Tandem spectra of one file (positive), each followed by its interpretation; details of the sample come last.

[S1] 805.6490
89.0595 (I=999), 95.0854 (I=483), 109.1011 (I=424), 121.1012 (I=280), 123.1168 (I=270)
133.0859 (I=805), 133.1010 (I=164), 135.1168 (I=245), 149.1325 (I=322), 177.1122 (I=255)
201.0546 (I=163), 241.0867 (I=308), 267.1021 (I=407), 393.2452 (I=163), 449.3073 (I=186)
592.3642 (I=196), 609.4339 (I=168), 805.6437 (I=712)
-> Fragments with one fitting formula: 149.1325 C11H17+, 135.1168 C10H15+, 133.1010 C10H13+, 133.0859 C6H13O3+, 123.1168 C9H15+, 121.1012 C9H13+, 109.1011 C8H13+, 95.0854 C7H11+, 89.0595 C4H9O2+. No confident formula. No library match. Retention 811 s.

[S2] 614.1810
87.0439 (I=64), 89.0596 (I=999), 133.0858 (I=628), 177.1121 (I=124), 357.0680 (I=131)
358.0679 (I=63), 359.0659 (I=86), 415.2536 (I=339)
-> Fragments with one fitting formula: 133.0858 C6H13O3+, 89.0596 C4H9O2+, 87.0439 C4H7O2+. No confident formula. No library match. Retention 751 s.

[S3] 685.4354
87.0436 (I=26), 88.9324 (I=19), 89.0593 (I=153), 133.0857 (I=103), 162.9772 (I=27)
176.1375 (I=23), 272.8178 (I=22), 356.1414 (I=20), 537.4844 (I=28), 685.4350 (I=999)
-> Fragments with one fitting formula: 133.0857 C6H13O3+, 89.0593 C4H9O2+, 87.0436 C4H7O2+. No confident formula. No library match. Retention 735 s.

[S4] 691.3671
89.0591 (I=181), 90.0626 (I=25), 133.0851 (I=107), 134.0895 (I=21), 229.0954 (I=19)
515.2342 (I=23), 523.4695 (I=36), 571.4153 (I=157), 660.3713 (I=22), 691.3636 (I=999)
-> Ion formula probably C35H56NaO12+. Retention 744 s.

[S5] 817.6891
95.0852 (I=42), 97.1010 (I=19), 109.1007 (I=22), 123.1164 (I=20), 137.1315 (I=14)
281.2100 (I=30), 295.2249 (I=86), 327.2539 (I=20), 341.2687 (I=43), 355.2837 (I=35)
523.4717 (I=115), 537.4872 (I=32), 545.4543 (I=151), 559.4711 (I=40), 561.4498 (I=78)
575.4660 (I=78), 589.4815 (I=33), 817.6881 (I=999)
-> Fragments with one fitting formula: 123.1164 C9H15+, 109.1007 C8H13+, 97.1010 C7H13+, 95.0852 C7H11+. No confident formula. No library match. Retention 802 s.

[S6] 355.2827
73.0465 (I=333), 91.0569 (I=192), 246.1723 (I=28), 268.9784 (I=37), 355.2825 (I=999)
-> Likely siloxane background ion. This scan alone may not settle the call. Estimated probability 0.93. Retention 733 s.

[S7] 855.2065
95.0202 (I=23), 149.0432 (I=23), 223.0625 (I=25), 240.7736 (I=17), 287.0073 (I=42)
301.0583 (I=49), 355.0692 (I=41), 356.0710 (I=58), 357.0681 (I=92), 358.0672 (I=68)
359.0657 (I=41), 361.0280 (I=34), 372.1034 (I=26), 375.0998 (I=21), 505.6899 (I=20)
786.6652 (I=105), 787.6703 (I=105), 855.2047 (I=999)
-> No confident formula. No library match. Retention 831 s.

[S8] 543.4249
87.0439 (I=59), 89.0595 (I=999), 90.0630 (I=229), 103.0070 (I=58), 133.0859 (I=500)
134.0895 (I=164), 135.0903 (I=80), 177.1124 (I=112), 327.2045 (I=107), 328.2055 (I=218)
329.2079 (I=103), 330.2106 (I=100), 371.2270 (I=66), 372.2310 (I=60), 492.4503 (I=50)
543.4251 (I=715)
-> Fragments with one fitting formula: 133.0859 C6H13O3+, 89.0595 C4H9O2+, 87.0439 C4H7O2+. Candidate ion formulas, none certain: C31H59O7+ (score 0.09, explains 39%). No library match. Retention 725 s.

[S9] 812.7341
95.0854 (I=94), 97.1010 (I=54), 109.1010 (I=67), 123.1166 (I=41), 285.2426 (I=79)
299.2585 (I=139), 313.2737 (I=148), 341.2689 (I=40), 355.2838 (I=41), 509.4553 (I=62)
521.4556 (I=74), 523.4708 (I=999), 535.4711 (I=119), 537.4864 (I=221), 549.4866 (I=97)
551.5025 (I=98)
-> Ion formula probably C49H98NO7+. Retention 831 s.
Peak assignments: 95.0854: C7H11+ | 97.1010: C7H13+ | 109.1010: C8H13+ | 123.1166: C9H15+ | 285.2426: C17H33O3+ | 299.2585: C18H35O3+ | 313.2737: C19H37O3+ | 341.2689: C20H37O4+ | 355.2838: C21H39O4+ | 509.4553: C32H61O4+ | 523.4708: C33H63O4+ | 537.4864: C34H65O4+ | 551.5025: C35H67O4+

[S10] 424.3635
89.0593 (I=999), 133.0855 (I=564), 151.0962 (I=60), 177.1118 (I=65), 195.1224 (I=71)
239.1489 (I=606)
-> Likely Laureth-5, CCCCCCCCCCCCOCCOCCOCCOCCOCCO or a close isomer (C22H46O6, [M+NH4]+). Estimated probability 0.78. Retention 761 s.
Peak assignments: 151.0962: C6H15O4+ | 195.1224: C8H19O5+ | 239.1489: C10H23O6+
Ranked candidates for C22H46O6 [M+NH4]+: Laureth-5, CCCCCCCCCCCCOCCOCCOCCOCCOCCO 24% | CCCCCCCCCCC(C)OCCOCCOCCOCCOCCO 17% | CCCCCCCCCC(CC)OCCOCCOCCOCCOCCO 9% | CCCCCCCC(CCCC)OCCOCCOCCOCCOCCO 4% | not listed 46%

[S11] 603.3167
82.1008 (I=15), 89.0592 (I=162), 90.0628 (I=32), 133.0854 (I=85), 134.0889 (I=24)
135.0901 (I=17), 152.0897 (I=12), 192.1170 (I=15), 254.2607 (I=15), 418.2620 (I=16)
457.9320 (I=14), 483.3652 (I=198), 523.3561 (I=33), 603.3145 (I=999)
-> Fragments with one fitting formula: 133.0854 C6H13O3+, 89.0592 C4H9O2+. No confident formula. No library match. Retention 721 s.

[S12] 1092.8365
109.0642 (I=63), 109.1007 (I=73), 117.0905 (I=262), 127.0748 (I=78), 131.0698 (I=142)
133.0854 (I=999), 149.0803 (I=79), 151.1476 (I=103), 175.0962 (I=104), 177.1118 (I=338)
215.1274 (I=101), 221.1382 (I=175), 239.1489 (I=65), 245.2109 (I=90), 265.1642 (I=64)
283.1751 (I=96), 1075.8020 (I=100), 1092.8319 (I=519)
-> Fragments with one fitting formula: 151.1476 C11H19+, 133.0854 C6H13O3+, 131.0698 C6H11O3+, 127.0748 C7H11O2+, 117.0905 C6H13O2+, 109.1007 C8H13+, 109.0642 C7H9O+. No confident formula. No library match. Retention 789 s.

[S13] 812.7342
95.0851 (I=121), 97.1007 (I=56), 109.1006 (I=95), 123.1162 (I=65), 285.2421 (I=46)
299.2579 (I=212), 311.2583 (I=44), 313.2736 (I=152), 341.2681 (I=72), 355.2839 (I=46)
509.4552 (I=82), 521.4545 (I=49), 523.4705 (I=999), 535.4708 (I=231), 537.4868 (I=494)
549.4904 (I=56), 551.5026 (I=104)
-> Ion formula probably C49H98NO7+. Retention 773 s.
Peak assignments: 95.0851: C7H11+ | 97.1007: C7H13+ | 109.1006: C8H13+ | 123.1162: C9H15+ | 285.2421: C17H33O3+ | 299.2579: C18H35O3+ | 311.2583: C19H35O3+ | 313.2736: C19H37O3+ | 341.2681: C20H37O4+ | 355.2839: C21H39O4+ | 509.4552: C32H61O4+ | 523.4705: C33H63O4+ | 537.4868: C34H65O4+ | 551.5026: C35H67O4+

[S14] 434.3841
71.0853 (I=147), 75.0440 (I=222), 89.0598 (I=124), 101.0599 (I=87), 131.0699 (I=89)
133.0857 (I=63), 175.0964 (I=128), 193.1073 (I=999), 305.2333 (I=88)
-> Ion formula probably C24H52NO5+. This ion alone may not settle the call. Estimated probability 0.75. Retention 725 s.
Peak assignments: 71.0853: C5H11+ | 75.0440: C3H7O2+ | 101.0599: C5H9O2+ | 131.0699: C6H11O3+ | 175.0964: C8H15O4+ | 193.1073: C8H17O5+

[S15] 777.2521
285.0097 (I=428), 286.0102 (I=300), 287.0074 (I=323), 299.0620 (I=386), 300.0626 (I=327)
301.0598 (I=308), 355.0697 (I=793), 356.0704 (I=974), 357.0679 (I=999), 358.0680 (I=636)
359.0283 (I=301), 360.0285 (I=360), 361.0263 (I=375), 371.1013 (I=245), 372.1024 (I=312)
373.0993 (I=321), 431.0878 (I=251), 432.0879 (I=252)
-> No confident formula. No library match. Retention 826 s.

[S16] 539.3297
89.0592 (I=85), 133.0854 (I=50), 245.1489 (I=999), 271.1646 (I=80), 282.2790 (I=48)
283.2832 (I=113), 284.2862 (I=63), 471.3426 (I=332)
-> Fragments with one fitting formula: 133.0854 C6H13O3+, 89.0592 C4H9O2+. No confident formula. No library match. Retention 831 s.

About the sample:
Sample origin: Escherichia coli
Mass spectrometer: Orbitrap ID-X
Sample metadata: method: Orbitrap ID-X LC-MS/MS; extract: butanol
Study: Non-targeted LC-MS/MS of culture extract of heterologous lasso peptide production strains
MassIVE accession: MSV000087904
